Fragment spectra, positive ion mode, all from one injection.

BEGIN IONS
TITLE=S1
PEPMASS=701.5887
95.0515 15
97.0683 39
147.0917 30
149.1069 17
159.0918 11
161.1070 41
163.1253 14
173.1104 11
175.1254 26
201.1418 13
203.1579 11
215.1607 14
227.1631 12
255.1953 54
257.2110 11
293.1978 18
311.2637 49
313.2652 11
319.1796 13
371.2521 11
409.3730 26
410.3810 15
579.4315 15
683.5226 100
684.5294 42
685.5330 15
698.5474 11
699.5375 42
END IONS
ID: Fragments with one fitting formula: 161.1070 C10H13N2+, 159.0918 C10H11N2+, 149.1069 C9H13N2+, 147.0917 C9H11N2+. Elutes at 621 s.

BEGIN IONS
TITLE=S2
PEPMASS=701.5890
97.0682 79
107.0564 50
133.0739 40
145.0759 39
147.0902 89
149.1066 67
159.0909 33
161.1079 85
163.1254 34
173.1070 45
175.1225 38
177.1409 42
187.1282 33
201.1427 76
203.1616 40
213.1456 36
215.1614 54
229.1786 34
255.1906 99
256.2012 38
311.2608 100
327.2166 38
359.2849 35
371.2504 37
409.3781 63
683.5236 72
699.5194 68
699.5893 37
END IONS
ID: Fragments with one fitting formula: 173.1070 C11H13N2+, 145.0759 C9H9N2+. Elutes at 623 s.

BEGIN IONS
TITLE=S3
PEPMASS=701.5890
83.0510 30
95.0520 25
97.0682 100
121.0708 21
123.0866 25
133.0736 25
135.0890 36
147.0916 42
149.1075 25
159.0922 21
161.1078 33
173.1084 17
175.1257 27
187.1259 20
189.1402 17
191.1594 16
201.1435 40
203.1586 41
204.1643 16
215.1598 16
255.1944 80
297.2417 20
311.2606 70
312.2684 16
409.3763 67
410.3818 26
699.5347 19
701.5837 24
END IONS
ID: Fragments with one fitting formula: 161.1078 C10H13N2+, 159.0922 C10H11N2+, 149.1075 C9H13N2+, 147.0916 C9H11N2+. Possible markers: 159.0922 (tryptophan immonium). Elutes at 633 s.

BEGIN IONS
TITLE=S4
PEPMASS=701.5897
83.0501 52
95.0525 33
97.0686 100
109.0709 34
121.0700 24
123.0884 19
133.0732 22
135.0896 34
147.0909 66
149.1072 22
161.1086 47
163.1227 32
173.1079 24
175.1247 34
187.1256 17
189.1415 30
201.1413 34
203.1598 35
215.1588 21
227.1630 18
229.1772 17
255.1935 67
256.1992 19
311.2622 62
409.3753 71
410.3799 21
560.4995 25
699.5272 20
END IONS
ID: Fragments with one fitting formula: 173.1079 C11H13N2+, 163.1227 C10H15N2+, 149.1072 C9H13N2+. Elutes at 634 s.

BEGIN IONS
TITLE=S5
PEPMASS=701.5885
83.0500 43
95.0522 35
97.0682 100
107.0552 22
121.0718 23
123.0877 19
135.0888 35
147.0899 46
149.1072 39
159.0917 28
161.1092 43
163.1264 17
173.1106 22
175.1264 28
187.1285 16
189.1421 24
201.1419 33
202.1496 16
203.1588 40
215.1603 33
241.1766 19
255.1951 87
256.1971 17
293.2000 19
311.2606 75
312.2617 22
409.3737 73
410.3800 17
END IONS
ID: Fragments with one fitting formula: 159.0917 C10H11N2+, 149.1072 C9H13N2+. Possible markers: 159.0917 (tryptophan immonium). Elutes at 636 s.

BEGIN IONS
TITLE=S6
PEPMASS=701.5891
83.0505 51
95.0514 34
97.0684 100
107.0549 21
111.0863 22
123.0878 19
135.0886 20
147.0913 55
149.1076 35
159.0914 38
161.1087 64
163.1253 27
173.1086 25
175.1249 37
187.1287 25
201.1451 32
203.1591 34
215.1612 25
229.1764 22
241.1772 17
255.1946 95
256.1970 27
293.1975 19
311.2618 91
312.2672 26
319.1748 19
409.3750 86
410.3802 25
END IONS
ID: Fragments with one fitting formula: 159.0914 C10H11N2+, 149.1076 C9H13N2+, 147.0913 C9H11N2+. Possible markers: 159.0914 (tryptophan immonium). Elutes at 638 s.

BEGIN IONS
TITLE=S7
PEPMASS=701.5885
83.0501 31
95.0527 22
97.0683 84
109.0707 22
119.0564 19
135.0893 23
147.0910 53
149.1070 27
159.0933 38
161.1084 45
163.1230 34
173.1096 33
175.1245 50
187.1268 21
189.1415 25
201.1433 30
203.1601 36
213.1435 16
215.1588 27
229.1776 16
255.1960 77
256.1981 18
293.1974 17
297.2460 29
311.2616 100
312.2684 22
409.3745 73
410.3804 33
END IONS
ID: Fragments with one fitting formula: 163.1230 C10H15N2+, 149.1070 C9H13N2+. Elutes at 639 s.

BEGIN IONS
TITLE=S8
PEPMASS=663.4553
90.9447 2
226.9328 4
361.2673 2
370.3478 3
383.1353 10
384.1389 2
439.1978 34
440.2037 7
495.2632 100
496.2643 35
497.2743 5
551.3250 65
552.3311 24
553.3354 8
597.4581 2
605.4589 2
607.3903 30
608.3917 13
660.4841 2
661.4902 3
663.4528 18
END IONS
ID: Composition C42H64O4P+; not identified further. A better scan would help confirm this. Elutes at 663 s.

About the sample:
Species: Sarcophyton glaucum
MS platform: maXis
Sample metadata: setting: Siaies Tunnel; extract: dichloromethane-methanol (1:1); material: soft coral crude extract; method: C18 reverse phase, ESI positive, maXis; strain: S. glaucum clade D; latitude and longitude as deposited: 7.31 N, 134.23 E
Dataset: Sarcophyton coral samples from Palau
Tags: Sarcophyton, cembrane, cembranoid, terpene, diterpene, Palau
